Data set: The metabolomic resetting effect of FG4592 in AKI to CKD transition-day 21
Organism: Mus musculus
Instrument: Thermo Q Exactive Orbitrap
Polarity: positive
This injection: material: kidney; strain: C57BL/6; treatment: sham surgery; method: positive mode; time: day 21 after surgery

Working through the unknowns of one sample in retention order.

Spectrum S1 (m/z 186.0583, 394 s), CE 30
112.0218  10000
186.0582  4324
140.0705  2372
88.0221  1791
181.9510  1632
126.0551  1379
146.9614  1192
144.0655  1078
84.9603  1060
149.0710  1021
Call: Ion formula probably C8H12NO2S+. Confidence 0.59.
Annotated peaks: 186.0582 = precursor; 140.0705 = C7H10NO2+; 126.0551 = C6H8NO2+; 112.0218 = C5H6NS+; 88.0221 = C3H6NS+

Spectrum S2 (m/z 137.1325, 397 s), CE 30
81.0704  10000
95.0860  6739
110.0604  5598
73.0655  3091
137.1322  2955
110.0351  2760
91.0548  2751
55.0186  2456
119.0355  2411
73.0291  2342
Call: Composition C10H17+; not identified further. The spectrum may be mixed.

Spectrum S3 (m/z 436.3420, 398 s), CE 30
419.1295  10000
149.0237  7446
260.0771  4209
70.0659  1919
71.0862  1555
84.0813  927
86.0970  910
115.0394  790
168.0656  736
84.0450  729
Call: Ion formula probably C26H46NO4+. This spectrum alone may not be enough to confirm it. Much of the strong signal is not assigned to this ion.

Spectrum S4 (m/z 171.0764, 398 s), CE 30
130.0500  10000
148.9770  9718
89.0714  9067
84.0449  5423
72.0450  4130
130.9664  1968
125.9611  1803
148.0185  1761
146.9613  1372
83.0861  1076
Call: [M+H-H2O]+ of C7H12N2O4; best candidate, uncertain: Aceglutamide, CC(=O)NC(CCC(N)=O)C(=O)O. Confidence 0.55. The spectrum may be mixed.
Annotated peaks: 130.0500 = C5H8NO3+; 89.0714 = C3H9N2O+; 84.0449 = C4H6NO+; 83.0861 = C6H11+; 72.0450 = C3H6NO+
Possible structures for C7H12N2O4 [M+H-H2O]+ (probability): 0.55 Aceglutamide, CC(=O)NC(CCC(N)=O)C(=O)O; 0.45 not listed

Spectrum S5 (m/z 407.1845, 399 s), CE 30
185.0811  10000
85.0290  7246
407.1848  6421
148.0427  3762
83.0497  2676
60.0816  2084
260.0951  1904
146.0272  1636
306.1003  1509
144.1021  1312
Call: Tentative formulas, best first: C17H31N2O7S+ 0.66. Assuming C17H31N2O7S+: assigned ions: 306.1003 C12H20NO6S+, 260.0951 C11H18NO4S+, 185.0811 C9H13O4+, 148.0427 C5H10NO2S+, 146.0272 C5H8NO2S+, 144.1021 C7H14NO2+, 85.0290 C4H5O2+, 83.0497 C5H7O+, 60.0816 C3H10N+.

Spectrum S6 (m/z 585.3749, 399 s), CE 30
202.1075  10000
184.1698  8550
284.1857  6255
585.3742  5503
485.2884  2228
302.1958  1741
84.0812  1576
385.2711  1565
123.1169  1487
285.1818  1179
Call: Likely formula C30H52N2O9 ([M+H]+, ion C30H53N2O9+). This scan alone may not settle the call. Confidence 0.73.
Annotated peaks: 585.3742 = precursor; 485.2884 = C24H41N2O8+; 385.2711 = C20H37N2O5+; 302.1958 = C15H28NO5+; 285.1818 = C14H25N2O4+; 284.1857 = C15H26NO4+; 202.1075 = C9H16NO4+; 184.1698 = C11H22NO+; 123.1169 = C9H15+; 84.0812 = C5H10N+
Possible structures for C30H52N2O9 [M+H]+ (probability): 0.12 CC1(C)CC(O)CC(C)(C)N1CCOC(=O)CCC(=O)OC1CC(C)(C)N(CCOC(=O)CCC(=O)O)C(C)(C)C1 (in silico); 0.88 not listed

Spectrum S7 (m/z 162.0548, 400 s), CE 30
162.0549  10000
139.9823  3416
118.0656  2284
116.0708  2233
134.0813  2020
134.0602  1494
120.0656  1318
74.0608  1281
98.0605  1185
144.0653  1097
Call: Likely formula C9H7NO2 ([M+H]+, ion C9H8NO2+). The spectrum may be mixed.

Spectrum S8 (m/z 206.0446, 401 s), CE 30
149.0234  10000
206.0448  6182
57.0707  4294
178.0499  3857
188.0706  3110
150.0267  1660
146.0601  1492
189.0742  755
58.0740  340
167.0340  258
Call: Ion formula probably C10H8NO4+. Confidence 0.65.
Annotated peaks: 206.0448 = precursor; 178.0499 = C9H8NO3+; 149.0234 = C8H5O3+

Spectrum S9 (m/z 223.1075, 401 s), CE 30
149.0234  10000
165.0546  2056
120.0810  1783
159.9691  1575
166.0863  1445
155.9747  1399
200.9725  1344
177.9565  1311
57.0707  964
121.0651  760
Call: Likely formula C11H14N2O3 ([M+H]+, ion C11H15N2O3+). Confidence 0.80. The spectrum may be mixed.
Annotated peaks: 166.0863 = C9H12NO2+; 165.0546 = C9H9O3+; 149.0234 = C8H5O3+; 121.0651 = C8H9O+; 120.0810 = C8H10N+; 57.0707 = C4H9+

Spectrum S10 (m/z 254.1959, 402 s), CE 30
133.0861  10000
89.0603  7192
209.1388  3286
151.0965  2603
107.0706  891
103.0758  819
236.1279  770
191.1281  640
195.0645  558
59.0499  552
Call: Likely formula C11H24O5 ([M+NH4]+, ion C11H28NO5+). Likely class: Organooxygen compounds. Confidence 0.74.
Annotated peaks: 209.1388 = C9H21O5+; 191.1281 = C9H19O4+; 151.0965 = C6H15O4+; 133.0861 = C6H13O3+; 107.0706 = C4H11O3+; 103.0758 = C5H11O2+; 89.0603 = C4H9O2+; 59.0499 = C3H7O+
Possible structures for C11H24O5 [M+NH4]+ (probability): 0.15 2-[2-[2-(1-ethoxypropan-2-yloxy)ethoxy]ethoxy]ethanol, CCOCC(C)OCCOCCOCCO; 0.07 CCOC(C)COCCOCCOCCO (in silico); 0.78 not listed

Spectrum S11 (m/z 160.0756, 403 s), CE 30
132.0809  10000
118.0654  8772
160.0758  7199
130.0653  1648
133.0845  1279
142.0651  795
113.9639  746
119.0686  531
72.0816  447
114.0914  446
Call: [M+H]+ of C10H9NO; best candidate, uncertain: Indole-3-acetaldehyde, O=CCc1c[nH]c2ccccc12. Confidence 0.54.
Annotated peaks: 160.0758 = precursor; 142.0651 = C10H8N+; 132.0809 = C9H10N+; 130.0653 = C9H8N+; 118.0654 = C8H8N+
Possible structures for C10H9NO [M+H]+ (probability): 0.54 Indole-3-acetaldehyde, O=CCc1c[nH]c2ccccc12; 0.46 not listed

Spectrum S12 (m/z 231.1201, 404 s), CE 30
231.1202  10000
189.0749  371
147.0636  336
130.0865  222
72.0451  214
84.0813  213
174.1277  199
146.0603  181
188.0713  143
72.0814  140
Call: Neutral losses: C3H6 to 189.0749.

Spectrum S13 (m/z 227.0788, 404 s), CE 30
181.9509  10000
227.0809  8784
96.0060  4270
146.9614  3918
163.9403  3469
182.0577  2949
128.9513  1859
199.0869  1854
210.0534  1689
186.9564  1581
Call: Composition C11H12N2NaO2+; not identified further. This ion alone may not settle the call.

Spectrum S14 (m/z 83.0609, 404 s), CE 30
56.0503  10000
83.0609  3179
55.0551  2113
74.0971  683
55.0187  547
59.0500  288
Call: Neutral losses: HCN to 56.0503.

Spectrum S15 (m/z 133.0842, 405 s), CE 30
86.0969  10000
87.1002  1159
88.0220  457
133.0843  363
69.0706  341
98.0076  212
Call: Ion formula probably C9H10N+. What was isolated is the M+1 isotope of that ion.

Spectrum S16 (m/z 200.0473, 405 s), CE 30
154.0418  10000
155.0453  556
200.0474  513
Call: [M+H]+ of C9H10ClNO2, probably Fenclonine, NC(Cc1ccc(Cl)cc1)C(=O)O. Likely class: Carboxylic acids and derivatives. Confidence 0.86.
Annotated peaks: 200.0474 = precursor; 154.0418 = C8H9ClN+
Possible structures for C9H10ClNO2 [M+H]+ (probability): 0.86 Fenclonine, NC(Cc1ccc(Cl)cc1)C(=O)O; 0.14 not listed

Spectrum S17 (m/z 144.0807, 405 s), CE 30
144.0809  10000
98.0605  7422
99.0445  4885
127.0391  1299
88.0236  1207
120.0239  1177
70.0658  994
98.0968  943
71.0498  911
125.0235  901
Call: Ion formula probably C10H10N+. May be an in-source fragment.

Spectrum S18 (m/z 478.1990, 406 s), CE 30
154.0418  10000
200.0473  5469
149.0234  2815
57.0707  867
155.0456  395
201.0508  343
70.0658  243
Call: Tentative formulas, best first: C17H33N3NaO11+ 0.15.

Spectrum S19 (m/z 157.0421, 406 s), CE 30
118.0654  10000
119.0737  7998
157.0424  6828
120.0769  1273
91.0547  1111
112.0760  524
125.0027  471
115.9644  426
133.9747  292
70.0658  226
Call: Fragments with one fitting formula: 91.0547 C7H7+.

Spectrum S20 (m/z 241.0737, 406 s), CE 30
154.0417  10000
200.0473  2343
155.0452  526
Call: Ion formula probably C11H14ClN2O2+. Confidence 0.56.
Annotated peaks: 200.0473 = C9H11ClNO2+; 154.0417 = C8H9ClN+

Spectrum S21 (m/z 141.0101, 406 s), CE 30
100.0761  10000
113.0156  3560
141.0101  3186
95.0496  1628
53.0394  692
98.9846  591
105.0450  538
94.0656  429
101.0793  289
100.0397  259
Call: Ion formula probably C7H6ClO+. This spectrum alone may not be enough to confirm it. Much of the strong signal is not assigned to this ion.

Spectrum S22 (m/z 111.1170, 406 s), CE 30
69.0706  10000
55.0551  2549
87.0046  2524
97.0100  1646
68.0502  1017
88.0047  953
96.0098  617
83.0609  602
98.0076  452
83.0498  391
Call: Ion formula probably C8H15+. Confidence 0.83.
Annotated peaks: 69.0706 = C5H9+; 55.0551 = C4H7+

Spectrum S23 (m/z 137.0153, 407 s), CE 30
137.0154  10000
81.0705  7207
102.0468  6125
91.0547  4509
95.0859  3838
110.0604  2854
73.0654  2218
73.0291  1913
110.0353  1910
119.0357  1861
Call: Composition C8H6Cl+; not identified further. This ion alone may not settle the call. The spectrum may be mixed.

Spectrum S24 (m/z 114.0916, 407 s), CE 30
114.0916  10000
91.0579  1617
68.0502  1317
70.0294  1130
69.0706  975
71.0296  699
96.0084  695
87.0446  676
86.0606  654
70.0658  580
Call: Likely formula C6H11NO ([M+H]+, ion C6H12NO+). Confidence 0.77. The spectrum may be mixed.
Annotated peaks: 114.0916 = precursor; 86.0606 = C4H8NO+; 70.0658 = C4H8N+; 70.0294 = C3H4NO+; 69.0706 = C5H9+; 68.0502 = C4H6N+
Possible structures for C6H11NO [M+H]+ (probability): 0.36 Caprolactam, OC1=NCCCCC1; 0.04 2-hydroxyhexanenitrile, CCCCC(O)C#N; 0.60 not listed

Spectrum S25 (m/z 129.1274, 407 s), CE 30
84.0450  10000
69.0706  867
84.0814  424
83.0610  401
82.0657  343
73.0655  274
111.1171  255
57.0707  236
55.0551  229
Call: Ion formula probably C8H17O+. This ion alone may not settle the call. Much of the strong signal is not assigned to this ion.

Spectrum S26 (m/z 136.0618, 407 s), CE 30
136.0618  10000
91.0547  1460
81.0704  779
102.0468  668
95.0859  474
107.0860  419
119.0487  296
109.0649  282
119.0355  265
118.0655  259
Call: Ion formula probably C5H6N5+. May be an in-source fragment.

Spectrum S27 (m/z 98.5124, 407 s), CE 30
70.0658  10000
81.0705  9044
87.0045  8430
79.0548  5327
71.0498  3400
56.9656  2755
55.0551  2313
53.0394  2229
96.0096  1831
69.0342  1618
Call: Unassigned.

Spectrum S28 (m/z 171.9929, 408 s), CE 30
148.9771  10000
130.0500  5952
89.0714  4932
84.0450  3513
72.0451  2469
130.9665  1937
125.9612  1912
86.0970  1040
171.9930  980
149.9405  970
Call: No annotation.

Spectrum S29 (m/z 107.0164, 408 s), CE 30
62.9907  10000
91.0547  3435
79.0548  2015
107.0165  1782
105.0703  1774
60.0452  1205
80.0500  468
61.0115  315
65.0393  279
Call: Not annotated.

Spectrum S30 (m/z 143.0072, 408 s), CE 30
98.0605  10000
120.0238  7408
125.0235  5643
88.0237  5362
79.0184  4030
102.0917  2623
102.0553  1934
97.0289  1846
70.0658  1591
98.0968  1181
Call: No annotation. The spectrum may be mixed.
